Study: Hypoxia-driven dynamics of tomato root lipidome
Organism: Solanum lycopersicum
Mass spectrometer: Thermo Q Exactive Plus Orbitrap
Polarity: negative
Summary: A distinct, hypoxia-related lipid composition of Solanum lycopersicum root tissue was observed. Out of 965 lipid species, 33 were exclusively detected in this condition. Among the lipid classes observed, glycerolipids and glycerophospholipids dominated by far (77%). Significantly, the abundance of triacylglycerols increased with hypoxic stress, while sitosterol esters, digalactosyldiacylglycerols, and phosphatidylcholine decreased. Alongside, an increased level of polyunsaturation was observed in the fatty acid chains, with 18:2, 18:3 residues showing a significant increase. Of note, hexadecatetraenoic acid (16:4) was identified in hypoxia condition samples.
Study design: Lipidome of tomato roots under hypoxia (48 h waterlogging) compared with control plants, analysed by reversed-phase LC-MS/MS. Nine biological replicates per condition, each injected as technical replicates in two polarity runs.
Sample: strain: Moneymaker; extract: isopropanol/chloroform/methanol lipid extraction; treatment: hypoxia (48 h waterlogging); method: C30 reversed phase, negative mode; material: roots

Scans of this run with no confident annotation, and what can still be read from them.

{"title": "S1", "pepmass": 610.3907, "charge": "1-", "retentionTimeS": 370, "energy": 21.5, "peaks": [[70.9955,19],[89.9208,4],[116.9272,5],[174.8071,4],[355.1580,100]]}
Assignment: Formula candidates: C40H52NO4- (score 0.48, explains 48%). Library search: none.

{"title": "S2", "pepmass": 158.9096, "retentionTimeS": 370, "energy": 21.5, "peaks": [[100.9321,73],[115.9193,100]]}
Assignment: Likely inorganic or metal-containing ion. (p = 0.80) The spectrum may be mixed.

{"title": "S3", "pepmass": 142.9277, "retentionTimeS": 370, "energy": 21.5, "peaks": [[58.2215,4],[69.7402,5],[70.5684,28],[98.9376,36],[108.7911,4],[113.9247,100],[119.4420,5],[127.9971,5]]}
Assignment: Likely inorganic or metal-containing ion. A better scan would help confirm this. (p = 0.78)

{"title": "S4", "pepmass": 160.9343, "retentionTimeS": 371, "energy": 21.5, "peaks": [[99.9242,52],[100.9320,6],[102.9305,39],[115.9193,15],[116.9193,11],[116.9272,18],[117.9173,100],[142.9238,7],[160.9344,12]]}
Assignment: Likely inorganic or metal-containing ion. (p = 0.80) The spectrum may be mixed.

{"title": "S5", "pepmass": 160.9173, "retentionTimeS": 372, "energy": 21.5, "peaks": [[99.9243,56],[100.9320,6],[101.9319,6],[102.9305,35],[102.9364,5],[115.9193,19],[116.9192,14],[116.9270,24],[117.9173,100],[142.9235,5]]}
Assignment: Likely inorganic or metal-containing ion. (p = 0.80) The spectrum may be mixed.

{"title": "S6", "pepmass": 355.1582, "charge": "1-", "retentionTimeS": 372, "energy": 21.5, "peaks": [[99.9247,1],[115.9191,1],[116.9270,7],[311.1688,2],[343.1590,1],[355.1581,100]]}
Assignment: Likely iron adduct ion: FeC17H31O4-. (p = 0.54)

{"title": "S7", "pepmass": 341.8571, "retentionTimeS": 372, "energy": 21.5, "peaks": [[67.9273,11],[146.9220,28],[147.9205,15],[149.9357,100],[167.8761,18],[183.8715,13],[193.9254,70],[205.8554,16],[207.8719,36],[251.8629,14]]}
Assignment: Likely inorganic or metal-containing ion. (p = 0.80)

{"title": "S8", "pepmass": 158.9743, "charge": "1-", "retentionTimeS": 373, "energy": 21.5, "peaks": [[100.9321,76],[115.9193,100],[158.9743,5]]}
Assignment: Likely inorganic or metal-containing ion. (p = 0.80)

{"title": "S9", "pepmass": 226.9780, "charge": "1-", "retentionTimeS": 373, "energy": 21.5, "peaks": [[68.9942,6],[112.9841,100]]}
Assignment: Likely inorganic or metal-containing ion. (p = 0.65)

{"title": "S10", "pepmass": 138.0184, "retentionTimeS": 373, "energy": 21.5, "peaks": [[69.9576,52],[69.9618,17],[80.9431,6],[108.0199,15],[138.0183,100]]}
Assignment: Likely inorganic or metal-containing ion. (p = 0.80)

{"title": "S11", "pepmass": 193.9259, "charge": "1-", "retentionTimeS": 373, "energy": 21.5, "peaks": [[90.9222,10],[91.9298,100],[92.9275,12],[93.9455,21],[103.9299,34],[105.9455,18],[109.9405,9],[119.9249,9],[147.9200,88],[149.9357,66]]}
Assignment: Likely inorganic or metal-containing ion. (p = 0.80)

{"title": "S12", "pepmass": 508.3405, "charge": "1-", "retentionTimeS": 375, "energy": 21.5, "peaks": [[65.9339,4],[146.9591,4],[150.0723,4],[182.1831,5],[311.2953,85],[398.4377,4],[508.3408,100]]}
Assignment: Tentatively the lipid LPE 20:0 (C25H52NO7P, [M-H]-). (p = 0.51)

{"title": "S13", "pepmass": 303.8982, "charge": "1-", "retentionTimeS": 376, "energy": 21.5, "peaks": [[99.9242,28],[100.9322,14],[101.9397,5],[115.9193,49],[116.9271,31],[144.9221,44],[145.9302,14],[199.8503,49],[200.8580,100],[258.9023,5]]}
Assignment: Likely inorganic or metal-containing ion. (p = 0.80)

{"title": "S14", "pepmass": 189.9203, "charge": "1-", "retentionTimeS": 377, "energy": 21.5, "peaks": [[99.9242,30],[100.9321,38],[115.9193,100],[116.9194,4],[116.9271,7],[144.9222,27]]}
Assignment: Likely inorganic or metal-containing ion. (p = 0.80)

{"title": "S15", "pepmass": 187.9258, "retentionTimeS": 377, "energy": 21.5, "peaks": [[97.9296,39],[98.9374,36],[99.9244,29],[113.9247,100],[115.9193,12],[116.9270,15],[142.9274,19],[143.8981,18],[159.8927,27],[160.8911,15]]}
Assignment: Likely inorganic or metal-containing ion. (p = 0.80)

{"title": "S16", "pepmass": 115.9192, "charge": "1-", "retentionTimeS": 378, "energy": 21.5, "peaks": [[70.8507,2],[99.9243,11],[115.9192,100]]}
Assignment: Likely inorganic or metal-containing ion. A better scan would help confirm this. (p = 0.78)

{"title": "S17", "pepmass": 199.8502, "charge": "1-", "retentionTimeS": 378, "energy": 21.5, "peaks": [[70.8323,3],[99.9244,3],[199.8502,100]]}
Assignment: Likely inorganic or metal-containing ion. A better scan would help confirm this. (p = 0.78)

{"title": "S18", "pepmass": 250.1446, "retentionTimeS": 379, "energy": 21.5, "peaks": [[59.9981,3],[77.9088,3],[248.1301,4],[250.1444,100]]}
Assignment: Likely inorganic or metal-containing ion. A better scan would help confirm this. (p = 0.78)

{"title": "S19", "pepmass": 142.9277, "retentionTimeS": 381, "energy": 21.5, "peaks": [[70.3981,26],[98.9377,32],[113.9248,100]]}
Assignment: Likely inorganic or metal-containing ion. A better scan would help confirm this. (p = 0.78)

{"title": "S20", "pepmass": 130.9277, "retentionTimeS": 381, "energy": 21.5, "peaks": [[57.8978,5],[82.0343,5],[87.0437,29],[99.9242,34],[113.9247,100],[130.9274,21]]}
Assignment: Likely inorganic or metal-containing ion. (p = 0.80)

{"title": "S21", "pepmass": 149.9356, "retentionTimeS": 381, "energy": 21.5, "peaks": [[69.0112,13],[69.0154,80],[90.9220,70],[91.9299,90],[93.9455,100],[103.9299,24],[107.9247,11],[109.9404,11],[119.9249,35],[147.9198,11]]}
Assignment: Likely inorganic or metal-containing ion. (p = 0.80)

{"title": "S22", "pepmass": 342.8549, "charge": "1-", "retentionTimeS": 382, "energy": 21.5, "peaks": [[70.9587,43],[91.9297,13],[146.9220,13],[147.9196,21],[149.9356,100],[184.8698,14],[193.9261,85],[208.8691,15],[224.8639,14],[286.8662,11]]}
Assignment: Likely inorganic or metal-containing ion. (p = 0.80)

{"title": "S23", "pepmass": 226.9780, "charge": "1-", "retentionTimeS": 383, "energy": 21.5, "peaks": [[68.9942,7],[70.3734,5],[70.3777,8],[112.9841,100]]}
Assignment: Likely inorganic or metal-containing ion. A better scan would help confirm this. (p = 0.78)

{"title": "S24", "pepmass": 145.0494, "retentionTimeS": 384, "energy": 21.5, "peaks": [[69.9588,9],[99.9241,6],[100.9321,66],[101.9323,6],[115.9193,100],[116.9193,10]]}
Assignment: Likely inorganic or metal-containing ion. (p = 0.80) The spectrum may be mixed.

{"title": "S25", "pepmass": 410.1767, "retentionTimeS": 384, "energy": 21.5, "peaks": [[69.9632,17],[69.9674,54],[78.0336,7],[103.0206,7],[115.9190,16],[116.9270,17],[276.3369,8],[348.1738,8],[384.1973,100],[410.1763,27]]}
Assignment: Likely iron adduct ion: FeC17H37NO4Cl-. A better scan would help confirm this. (p = 0.69)

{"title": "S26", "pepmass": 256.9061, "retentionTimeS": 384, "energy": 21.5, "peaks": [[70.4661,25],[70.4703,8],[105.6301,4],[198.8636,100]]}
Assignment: Likely inorganic or metal-containing ion. A better scan would help confirm this. (p = 0.78)

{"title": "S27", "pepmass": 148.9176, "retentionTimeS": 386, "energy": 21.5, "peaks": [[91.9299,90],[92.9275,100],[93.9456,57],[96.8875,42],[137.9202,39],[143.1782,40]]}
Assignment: Likely inorganic or metal-containing ion. A better scan would help confirm this. (p = 0.78)

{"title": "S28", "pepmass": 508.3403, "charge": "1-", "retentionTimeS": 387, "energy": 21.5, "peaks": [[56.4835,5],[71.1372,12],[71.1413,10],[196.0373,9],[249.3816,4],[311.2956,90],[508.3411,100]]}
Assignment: Likely the lipid LPE 20:0 (C25H52NO7P, [M-H]-). (p = 0.73)

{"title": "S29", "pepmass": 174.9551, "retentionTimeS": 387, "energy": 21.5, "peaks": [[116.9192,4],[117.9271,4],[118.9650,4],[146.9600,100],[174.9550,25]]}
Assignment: Likely inorganic or metal-containing ion. (p = 0.80)

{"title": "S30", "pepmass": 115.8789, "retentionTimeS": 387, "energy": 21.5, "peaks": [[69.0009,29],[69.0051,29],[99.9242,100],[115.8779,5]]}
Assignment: Likely inorganic or metal-containing ion. A better scan would help confirm this. (p = 0.78) The spectrum may be mixed.
